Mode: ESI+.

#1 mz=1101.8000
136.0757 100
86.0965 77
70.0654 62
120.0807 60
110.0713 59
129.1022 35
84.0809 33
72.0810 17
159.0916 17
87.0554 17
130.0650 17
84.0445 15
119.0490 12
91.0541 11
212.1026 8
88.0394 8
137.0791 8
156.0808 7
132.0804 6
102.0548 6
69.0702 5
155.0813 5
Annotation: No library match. Formula: undetermined. Fragments with one fitting formula: 159.0916 C10H11N2+, 156.0808 C11H10N+, 155.0813 C7H11N2O2+, 136.0757 C8H10NO+, 132.0804 C9H10N+, 130.0650 C9H8N+, 129.1022 C6H13N2O+, 120.0807 C8H10N+, 110.0713 C5H8N3+, 102.0548 C4H8NO2+, 91.0541 C7H7+, 88.0394 C3H6NO2+, 87.0554 C3H7N2O+, 86.0965 C5H12N+, 84.0809 C5H10N+, 84.0445 C4H6NO+, 72.0810 C4H10N+, 70.0654 C4H8N+, 69.0702 C5H9+. Observed at 257 s.

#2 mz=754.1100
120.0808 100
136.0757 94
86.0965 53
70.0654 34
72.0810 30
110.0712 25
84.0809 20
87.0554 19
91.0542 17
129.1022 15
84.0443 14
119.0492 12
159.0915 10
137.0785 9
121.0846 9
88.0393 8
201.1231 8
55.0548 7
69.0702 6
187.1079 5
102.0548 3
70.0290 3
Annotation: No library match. Formula: undetermined. Fragments with one fitting formula: 159.0915 C10H11N2+, 136.0757 C8H10NO+, 129.1022 C6H13N2O+, 120.0808 C8H10N+, 110.0712 C5H8N3+, 91.0542 C7H7+, 88.0393 C3H6NO2+, 87.0554 C3H7N2O+, 86.0965 C5H12N+, 84.0809 C5H10N+, 84.0443 C4H6NO+, 72.0810 C4H10N+, 70.0654 C4H8N+, 69.0702 C5H9+, 55.0548 C4H7+. Observed at 259 s.

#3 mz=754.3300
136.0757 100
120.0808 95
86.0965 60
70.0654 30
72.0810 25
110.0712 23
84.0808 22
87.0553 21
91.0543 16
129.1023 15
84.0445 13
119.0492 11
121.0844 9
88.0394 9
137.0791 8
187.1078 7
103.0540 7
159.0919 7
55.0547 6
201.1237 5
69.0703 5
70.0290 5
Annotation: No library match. Formula: undetermined. Fragments with one fitting formula: 159.0919 C10H11N2+, 136.0757 C8H10NO+, 129.1023 C6H13N2O+, 120.0808 C8H10N+, 110.0712 C5H8N3+, 103.0540 C8H7+, 91.0543 C7H7+, 88.0394 C3H6NO2+, 87.0553 C3H7N2O+, 86.0965 C5H12N+, 84.0808 C5H10N+, 84.0445 C4H6NO+, 72.0810 C4H10N+, 70.0654 C4H8N+, 69.0703 C5H9+, 55.0547 C4H7+. Observed at 260 s.

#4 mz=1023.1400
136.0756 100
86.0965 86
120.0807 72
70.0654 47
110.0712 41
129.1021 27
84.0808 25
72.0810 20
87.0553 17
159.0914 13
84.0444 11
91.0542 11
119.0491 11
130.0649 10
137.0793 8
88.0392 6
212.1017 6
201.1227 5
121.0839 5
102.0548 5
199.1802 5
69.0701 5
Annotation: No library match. Formula: undetermined. Fragments with one fitting formula: 159.0914 C10H11N2+, 136.0756 C8H10NO+, 130.0649 C9H8N+, 129.1021 C6H13N2O+, 120.0807 C8H10N+, 110.0712 C5H8N3+, 91.0542 C7H7+, 88.0392 C3H6NO2+, 87.0553 C3H7N2O+, 86.0965 C5H12N+, 84.0808 C5H10N+, 84.0444 C4H6NO+, 72.0810 C4H10N+, 70.0654 C4H8N+. Observed at 262 s.

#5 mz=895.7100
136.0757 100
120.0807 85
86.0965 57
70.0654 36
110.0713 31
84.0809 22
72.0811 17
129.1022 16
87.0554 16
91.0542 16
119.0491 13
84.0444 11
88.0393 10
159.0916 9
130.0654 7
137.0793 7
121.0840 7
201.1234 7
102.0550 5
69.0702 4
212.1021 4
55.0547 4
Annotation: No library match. Formula: undetermined. Fragments with one fitting formula: 159.0916 C10H11N2+, 136.0757 C8H10NO+, 130.0654 C9H8N+, 129.1022 C6H13N2O+, 120.0807 C8H10N+, 110.0713 C5H8N3+, 102.0550 C4H8NO2+, 91.0542 C7H7+, 88.0393 C3H6NO2+, 87.0554 C3H7N2O+, 86.0965 C5H12N+, 84.0809 C5H10N+, 84.0444 C4H6NO+, 72.0811 C4H10N+, 70.0654 C4H8N+. Observed at 263 s.

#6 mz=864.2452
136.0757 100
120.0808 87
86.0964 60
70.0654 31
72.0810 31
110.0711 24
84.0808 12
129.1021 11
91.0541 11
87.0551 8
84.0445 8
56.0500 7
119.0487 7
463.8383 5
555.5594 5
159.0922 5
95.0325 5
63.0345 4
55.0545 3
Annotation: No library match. Formula: undetermined. Fragments with one fitting formula: 159.0922 C10H11N2+, 136.0757 C8H10NO+, 129.1021 C6H13N2O+, 120.0808 C8H10N+, 110.0711 C5H8N3+, 91.0541 C7H7+, 87.0551 C3H7N2O+, 86.0964 C5H12N+, 84.0808 C5H10N+, 84.0445 C4H6NO+, 72.0810 C4H10N+, 70.0654 C4H8N+, 56.0500 C3H6N+. Observed at 265 s.

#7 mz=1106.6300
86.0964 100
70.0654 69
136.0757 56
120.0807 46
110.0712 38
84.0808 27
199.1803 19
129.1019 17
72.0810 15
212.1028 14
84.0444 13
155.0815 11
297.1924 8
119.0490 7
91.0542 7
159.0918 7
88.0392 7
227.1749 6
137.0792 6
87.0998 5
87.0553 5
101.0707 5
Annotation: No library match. Formula: undetermined. Fragments with one fitting formula: 159.0918 C10H11N2+, 155.0815 C7H11N2O2+, 136.0757 C8H10NO+, 129.1019 C6H13N2O+, 120.0807 C8H10N+, 110.0712 C5H8N3+, 91.0542 C7H7+, 88.0392 C3H6NO2+, 87.0553 C3H7N2O+, 86.0964 C5H12N+, 84.0808 C5H10N+, 84.0444 C4H6NO+, 72.0810 C4H10N+, 70.0654 C4H8N+. Observed at 266 s.

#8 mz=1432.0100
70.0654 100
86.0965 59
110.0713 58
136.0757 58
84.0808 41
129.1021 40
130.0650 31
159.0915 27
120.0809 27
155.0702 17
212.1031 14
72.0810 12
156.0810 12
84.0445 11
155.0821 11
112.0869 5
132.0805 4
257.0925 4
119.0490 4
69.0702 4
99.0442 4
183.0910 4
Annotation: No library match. Formula: undetermined. Fragments with one fitting formula: 159.0915 C10H11N2+, 156.0810 C11H10N+, 155.0702 C8H11O3+, 136.0757 C8H10NO+, 130.0650 C9H8N+, 129.1021 C6H13N2O+, 120.0809 C8H10N+, 110.0713 C5H8N3+, 86.0965 C5H12N+, 84.0808 C5H10N+, 84.0445 C4H6NO+, 72.0810 C4H10N+, 70.0654 C4H8N+. Observed at 268 s.

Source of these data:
Species: Homo sapiens
Mass spectrometer: Q Exactive
Preparation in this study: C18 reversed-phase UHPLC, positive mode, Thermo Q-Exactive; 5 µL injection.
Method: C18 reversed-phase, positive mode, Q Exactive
Time: 19:00
Data set: SEED - - part 1 Jan 2018
